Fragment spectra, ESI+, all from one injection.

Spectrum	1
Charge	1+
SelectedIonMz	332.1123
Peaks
(149.0596; 100) = C9H9O2+
(288.1226; 39) = C16H18NO4+ (CO2 lost)
(256.0965; 34) = C15H14NO3+ (C2H4O3 lost)
(332.1122; 14) = C17H18NO6+ precursor
(270.1125; 12) = C16H16NO3+ (CH2O3 lost)
(212.0704; 10) = C13H10NO2+
(105.0338; 10) = C7H5O+
(80.9484; 8)
(90.9770; 7)
(128.9532; 6)
(272.8753; 6)
(201.1413; 6)
(97.9324; 5)
(109.8710; 5)
(62.9407; 5)
(56.9514; 5)
(73.9908; 5)
END
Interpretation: Tentative composition C17H18NO6+. (p = 0.79). Retention time: 2.2 min.

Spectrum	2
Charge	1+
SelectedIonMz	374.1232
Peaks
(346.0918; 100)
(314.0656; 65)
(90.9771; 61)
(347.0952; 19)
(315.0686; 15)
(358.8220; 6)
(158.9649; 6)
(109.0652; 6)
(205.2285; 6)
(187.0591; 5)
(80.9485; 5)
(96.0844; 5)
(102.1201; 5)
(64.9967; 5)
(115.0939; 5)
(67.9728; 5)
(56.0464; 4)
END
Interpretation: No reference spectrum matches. No confident formula. Losses from the precursor: C2H4 to 346.0918. Small ions: 109.0652 C7H9O+. Retention time: 3.7 min.

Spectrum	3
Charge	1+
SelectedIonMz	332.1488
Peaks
(254.0807; 100) = C15H12NO3+ (C3H10O2 lost)
(149.0596; 68) = C9H9O2+
(128.9535; 37)
(255.0841; 18)
(286.1070; 10) = C16H16NO4+ (C2H6O lost)
(90.9771; 9)
(80.9485; 9)
(150.0632; 7)
(82.9453; 6)
(196.9615; 6)
(300.1229; 4) = C17H18NO4+ (CH4O lost)
(299.9091; 4)
(321.2421; 4)
(91.0752; 3)
END
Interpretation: Tentative composition C18H22NO5+. (p = 0.53). Retention time: 3.9 min.

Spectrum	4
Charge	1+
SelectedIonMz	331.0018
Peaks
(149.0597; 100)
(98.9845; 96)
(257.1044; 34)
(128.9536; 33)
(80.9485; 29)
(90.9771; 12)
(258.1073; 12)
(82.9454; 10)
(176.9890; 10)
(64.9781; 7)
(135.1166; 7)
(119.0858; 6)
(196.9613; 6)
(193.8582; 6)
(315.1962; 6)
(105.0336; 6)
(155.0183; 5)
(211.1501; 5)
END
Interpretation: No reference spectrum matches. No confident formula. Small ions: 119.0858 C9H11+. Retention time: 4.6 min.

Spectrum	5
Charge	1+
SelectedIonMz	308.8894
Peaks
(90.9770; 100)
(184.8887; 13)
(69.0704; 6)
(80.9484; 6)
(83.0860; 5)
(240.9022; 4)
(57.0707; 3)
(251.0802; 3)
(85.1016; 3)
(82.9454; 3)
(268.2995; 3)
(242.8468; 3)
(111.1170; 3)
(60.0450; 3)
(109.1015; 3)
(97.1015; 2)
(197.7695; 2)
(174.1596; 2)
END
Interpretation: Reads as inorganic or metal-containing ion. (p = 0.80). Retention time: 6.9 min.

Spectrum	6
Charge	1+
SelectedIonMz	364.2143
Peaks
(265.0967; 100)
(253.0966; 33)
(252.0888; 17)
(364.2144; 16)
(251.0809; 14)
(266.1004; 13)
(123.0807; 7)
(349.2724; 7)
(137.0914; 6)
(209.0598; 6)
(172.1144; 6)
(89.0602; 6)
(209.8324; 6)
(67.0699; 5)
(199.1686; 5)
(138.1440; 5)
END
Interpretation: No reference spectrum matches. No confident formula. Small ions: 123.0807 C8H11O+, 89.0602 C4H9O2+. Retention time: 7.5 min.

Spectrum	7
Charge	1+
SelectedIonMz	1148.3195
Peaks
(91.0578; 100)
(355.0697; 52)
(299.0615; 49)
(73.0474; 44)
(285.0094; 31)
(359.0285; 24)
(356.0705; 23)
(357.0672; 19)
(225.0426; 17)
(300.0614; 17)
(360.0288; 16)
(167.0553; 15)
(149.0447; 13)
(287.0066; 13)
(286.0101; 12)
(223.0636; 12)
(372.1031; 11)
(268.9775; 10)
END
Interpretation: Reads as siloxane background ion. (p = 0.95). Retention time: 8.1 min.

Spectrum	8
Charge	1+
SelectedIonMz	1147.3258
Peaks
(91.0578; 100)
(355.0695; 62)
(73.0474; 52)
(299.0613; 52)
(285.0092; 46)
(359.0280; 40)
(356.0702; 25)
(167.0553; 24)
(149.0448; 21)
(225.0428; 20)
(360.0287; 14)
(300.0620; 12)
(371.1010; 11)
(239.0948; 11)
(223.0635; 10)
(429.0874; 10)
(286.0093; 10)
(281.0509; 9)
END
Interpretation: Reads as siloxane background ion. (p = 0.95). Retention time: 8.1 min.

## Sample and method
Instrument: Q Exactive
This injection: run type: pooled QC
Study: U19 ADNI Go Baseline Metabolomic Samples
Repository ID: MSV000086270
